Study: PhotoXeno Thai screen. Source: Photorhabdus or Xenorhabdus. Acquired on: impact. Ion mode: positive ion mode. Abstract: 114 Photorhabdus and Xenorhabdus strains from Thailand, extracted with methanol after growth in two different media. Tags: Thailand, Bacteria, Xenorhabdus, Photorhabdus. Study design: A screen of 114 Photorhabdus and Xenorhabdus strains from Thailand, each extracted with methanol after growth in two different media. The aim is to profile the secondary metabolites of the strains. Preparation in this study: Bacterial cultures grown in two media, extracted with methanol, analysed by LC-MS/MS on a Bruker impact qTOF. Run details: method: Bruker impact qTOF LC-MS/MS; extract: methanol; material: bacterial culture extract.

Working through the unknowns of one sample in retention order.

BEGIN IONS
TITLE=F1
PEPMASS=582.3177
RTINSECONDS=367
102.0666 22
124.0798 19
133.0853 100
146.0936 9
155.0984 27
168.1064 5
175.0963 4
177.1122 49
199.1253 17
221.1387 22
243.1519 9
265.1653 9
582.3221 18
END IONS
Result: Best ion formula, uncertain: C24H53ClNO12+.
Possible structures for C24H49ClO12 [M+NH4]+ (probability): 0.50 OCCOCCOCCOCCOCCOCCOCCOCCOCCOCCOCCOCCCl; 0.50 none of these
Peaks: m/z 133.0853 C6H13O3+; m/z 175.0963 C8H15O4+; m/z 177.1122 C8H17O4+; m/z 199.1253 C12H20Cl+; m/z 221.1387 C10H21O5+; m/z 243.1519 C14H24ClO+; m/z 582.3221 precursor

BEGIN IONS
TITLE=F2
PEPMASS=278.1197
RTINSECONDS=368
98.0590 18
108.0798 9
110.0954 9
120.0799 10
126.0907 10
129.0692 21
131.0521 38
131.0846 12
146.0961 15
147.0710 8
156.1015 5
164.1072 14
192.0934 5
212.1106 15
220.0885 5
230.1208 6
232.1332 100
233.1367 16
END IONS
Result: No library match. Ranked ion formulas (unconfirmed): C15H20NO2S+, score 0.60. The first would be C15H19NO2S as [M+H]+. Assuming C15H20NO2S+: main product ions: 232.1332 C14H18NO2+, 212.1106 C11H18NOS+, 164.1072 C10H14NO+, 156.1015 C8H14NO2+, 146.0961 C10H12N+, 131.0846 C10H11+, 131.0521 C6H11OS+, 126.0907 C7H12NO+, 120.0799 C8H10N+, 110.0954 C7H12N+, 108.0798 C7H10N+, 98.0590 C5H8NO+.

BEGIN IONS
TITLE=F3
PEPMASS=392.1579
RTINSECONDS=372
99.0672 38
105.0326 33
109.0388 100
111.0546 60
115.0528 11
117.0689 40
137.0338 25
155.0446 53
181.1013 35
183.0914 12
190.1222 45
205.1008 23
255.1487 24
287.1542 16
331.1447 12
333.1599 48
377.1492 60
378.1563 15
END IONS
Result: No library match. Ranked ion formulas (unconfirmed): C22H22N3O4+, score 0.30; C20H27NO5P+, score 0.25.

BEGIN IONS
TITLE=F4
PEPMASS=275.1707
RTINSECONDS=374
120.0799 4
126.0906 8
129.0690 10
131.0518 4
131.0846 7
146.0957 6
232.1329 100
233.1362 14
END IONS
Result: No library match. Ranked ion formulas (unconfirmed): C16H23N2O2+, score 0.08.

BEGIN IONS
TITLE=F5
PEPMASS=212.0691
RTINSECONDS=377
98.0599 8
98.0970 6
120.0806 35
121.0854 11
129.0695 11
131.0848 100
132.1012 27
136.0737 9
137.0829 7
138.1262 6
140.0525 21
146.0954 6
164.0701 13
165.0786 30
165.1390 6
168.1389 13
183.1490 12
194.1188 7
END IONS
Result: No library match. Formula: undetermined. By mass alone: 98.0970 C6H12N+.

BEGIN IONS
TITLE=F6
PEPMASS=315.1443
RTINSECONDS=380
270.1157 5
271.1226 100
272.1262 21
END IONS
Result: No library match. Ranked ion formulas (unconfirmed): C21H19N2O+, score 0.16; C12H29O5P2+, score 0.13.

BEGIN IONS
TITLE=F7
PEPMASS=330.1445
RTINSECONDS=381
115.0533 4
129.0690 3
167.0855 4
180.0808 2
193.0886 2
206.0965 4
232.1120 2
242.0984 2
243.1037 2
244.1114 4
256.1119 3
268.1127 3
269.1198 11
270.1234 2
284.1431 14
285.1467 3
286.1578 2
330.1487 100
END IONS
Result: Best ion formula, uncertain: C22H20NO2+.
Peaks: m/z 115.0533 C9H7+; m/z 167.0855 C13H11+ (C9H9NO2 lost); m/z 180.0808 C13H10N+ (C9H10O2 lost); m/z 206.0965 C15H12N+ (C7H8O2 lost); m/z 232.1120 C17H14N+ (C5H6O2 lost); m/z 244.1114 C18H14N+ (C4H6O2 lost); m/z 256.1119 C19H14N+ (C3H6O2 lost); m/z 268.1127 C20H14N+ (C2H6O2 lost); m/z 284.1431 C21H18N+ (CH2O2 lost); m/z 286.1578 C21H20N+ (CO2 lost); m/z 330.1487 precursor

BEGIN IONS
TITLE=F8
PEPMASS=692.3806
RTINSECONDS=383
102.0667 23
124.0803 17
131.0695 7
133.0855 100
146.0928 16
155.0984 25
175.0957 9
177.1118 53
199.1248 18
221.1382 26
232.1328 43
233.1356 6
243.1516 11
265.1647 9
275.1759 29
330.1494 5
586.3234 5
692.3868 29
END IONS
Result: Best ion formula, uncertain: C33H58NO14+.
Peaks: m/z 131.0695 C6H11O3+; m/z 133.0855 C6H13O3+; m/z 175.0957 C8H15O4+; m/z 177.1118 C8H17O4+; m/z 221.1382 C10H21O5+; m/z 232.1328 C14H18NO2+; m/z 265.1647 C12H25O6+; m/z 275.1759 C21H23+; m/z 586.3234 C29H48NO11+ (C4H10O3 lost); m/z 692.3868 precursor

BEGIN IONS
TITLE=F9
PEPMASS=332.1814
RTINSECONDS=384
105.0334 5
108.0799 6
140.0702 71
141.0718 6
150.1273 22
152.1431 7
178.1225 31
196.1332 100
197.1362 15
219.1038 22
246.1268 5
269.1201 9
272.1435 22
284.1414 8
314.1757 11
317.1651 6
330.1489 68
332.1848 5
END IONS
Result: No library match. Formula: undetermined. By mass alone: 152.1431 C10H18N+, 150.1273 C10H16N+.

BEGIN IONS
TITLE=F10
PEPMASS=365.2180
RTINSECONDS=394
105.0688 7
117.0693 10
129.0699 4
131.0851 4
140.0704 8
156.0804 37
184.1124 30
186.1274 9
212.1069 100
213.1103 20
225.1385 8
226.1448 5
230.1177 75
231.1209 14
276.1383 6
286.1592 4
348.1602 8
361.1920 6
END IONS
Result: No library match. Ranked ion formulas (unconfirmed): C23H29N2O2+, score 0.11.

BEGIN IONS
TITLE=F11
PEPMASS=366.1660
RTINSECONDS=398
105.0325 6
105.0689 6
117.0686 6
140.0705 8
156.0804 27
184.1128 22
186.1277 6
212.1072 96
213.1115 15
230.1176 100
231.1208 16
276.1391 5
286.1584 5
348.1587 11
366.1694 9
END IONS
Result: Best ion formula, uncertain: C22H24NO4+.
Peaks: m/z 105.0325 C7H5O+; m/z 105.0689 C8H9+; m/z 117.0686 C9H9+; m/z 140.0705 C7H10NO2+; m/z 156.0804 C11H10N+; m/z 184.1128 C13H14N+ (C9H10O4 lost); m/z 186.1277 C13H16N+ (C9H8O4 lost); m/z 212.1072 C14H14NO+ (C8H10O3 lost); m/z 230.1176 C14H16NO2+ (C8H8O2 lost); m/z 276.1391 C19H18NO+ (C3H6O3 lost); m/z 286.1584 C21H20N+ (CH4O4 lost); m/z 348.1587 C22H22NO3+ (H2O lost); m/z 366.1694 precursor

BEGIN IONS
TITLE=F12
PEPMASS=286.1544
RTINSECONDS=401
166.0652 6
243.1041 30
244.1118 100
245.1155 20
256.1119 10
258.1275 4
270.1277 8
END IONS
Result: Ion C21H20N+, likely [M+H]+ of C21H19N; structure open. Class: Indoles and derivatives.
Peaks: m/z 166.0652 C12H8N+ (C9H12 lost); m/z 244.1118 C18H14N+ (C3H6 lost); m/z 256.1119 C19H14N+ (C2H6 lost); m/z 258.1275 C19H16N+ (C2H4 lost); m/z 270.1277 C20H16N+ (CH4 lost)

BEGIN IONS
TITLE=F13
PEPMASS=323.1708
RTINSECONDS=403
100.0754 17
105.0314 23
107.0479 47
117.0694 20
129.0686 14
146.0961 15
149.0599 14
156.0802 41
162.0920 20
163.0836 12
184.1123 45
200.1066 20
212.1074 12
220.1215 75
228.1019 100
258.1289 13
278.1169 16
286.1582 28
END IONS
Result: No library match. Ranked ion formulas (unconfirmed): C20H23N2O2+, score 0.09. By mass alone: 146.0961 C10H12N+.

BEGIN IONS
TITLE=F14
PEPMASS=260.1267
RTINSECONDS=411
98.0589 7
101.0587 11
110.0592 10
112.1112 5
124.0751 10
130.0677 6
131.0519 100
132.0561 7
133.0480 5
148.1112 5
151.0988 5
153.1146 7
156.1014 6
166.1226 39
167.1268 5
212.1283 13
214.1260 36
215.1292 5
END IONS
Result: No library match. Ranked ion formulas (unconfirmed): C12H22NO3S+, score 0.15.

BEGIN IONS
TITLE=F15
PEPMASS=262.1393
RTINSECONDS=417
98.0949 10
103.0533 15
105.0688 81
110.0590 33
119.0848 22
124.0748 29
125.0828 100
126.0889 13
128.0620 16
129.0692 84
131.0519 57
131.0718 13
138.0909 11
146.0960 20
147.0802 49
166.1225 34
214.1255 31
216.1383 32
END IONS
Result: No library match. Ranked ion formulas (unconfirmed): C15H20NO3+, score 0.26. By mass alone: 98.0949 C6H12N+.

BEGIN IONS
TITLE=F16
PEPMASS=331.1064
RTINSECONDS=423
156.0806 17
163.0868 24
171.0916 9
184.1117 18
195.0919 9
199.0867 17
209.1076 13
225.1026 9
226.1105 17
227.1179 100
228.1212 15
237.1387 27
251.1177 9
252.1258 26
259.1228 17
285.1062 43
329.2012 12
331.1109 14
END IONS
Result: Reads as calcium adduct ion (CaC14H22NO4Na+).

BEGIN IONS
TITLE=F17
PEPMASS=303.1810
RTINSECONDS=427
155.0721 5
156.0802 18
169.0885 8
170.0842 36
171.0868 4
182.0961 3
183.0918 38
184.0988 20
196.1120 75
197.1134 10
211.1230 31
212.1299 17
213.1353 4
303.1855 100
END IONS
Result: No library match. Ranked ion formulas (unconfirmed): C16H23N4O2+, score 0.20.

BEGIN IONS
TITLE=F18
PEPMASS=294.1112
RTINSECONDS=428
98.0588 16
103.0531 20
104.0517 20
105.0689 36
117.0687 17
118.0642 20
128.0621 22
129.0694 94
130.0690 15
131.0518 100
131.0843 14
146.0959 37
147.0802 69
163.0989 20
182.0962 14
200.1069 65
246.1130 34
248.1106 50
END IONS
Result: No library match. Ranked ion formulas (unconfirmed): C15H20NO3S+, score 0.21.

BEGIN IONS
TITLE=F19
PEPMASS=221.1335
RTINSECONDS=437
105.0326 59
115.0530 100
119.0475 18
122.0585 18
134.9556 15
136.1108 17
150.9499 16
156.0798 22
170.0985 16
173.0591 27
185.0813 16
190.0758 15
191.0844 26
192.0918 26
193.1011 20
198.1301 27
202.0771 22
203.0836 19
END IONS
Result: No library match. Formula: undetermined. Precursor loses C2H4 to 193.1011.

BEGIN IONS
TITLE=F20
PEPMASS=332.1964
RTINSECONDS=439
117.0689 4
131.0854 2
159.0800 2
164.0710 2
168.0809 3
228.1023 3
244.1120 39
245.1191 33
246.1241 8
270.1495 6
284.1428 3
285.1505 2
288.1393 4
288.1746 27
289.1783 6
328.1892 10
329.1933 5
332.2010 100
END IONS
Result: Reads as metal adduct ion.

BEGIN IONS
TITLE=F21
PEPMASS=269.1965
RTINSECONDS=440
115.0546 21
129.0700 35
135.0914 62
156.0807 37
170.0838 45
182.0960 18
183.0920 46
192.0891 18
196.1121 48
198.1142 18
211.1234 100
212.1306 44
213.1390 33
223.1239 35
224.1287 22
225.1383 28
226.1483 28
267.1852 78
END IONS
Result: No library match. Ranked ion formulas (unconfirmed): C18H25N2+, score 0.19.

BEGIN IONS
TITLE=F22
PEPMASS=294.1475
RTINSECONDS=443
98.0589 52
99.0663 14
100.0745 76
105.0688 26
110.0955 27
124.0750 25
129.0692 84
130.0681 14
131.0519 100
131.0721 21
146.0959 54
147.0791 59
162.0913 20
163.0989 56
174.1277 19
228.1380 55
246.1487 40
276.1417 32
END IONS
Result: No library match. Ranked ion formulas (unconfirmed): C16H24NO2S+, score 0.28.

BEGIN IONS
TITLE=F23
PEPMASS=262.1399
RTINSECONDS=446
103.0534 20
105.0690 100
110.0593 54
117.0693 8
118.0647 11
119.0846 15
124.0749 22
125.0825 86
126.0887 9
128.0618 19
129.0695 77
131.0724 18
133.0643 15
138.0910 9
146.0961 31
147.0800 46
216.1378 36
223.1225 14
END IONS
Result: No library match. Ranked ion formulas (unconfirmed): C15H20NO3+, score 0.57; C10H20N3O5+, score 0.08. The first would be C15H19NO3 as [M+H]+. Assuming C15H20NO3+: main product ions: 216.1378 C14H18NO+, 147.0800 C10H11O+, 146.0961 C10H12N+, 138.0910 C8H12NO+, 133.0643 C9H9O+, 124.0749 C7H10NO+, 119.0846 C9H11+, 118.0647 C8H8N+, 117.0693 C9H9+, 110.0593 C6H8NO+, 105.0690 C8H9+, 103.0534 C8H7+.

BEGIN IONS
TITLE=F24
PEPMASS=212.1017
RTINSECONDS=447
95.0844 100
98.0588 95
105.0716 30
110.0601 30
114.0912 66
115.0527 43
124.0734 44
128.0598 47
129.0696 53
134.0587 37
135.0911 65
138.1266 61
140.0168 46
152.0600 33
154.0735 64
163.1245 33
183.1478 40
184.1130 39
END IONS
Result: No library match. Ranked ion formulas (unconfirmed): C7H19NO4P+, score 0.13.

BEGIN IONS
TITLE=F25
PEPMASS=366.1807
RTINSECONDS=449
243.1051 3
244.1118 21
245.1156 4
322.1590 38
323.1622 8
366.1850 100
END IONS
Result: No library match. Ranked ion formulas (unconfirmed): C26H24NO+, score 0.24; C18H28N3O3S+, score 0.12.
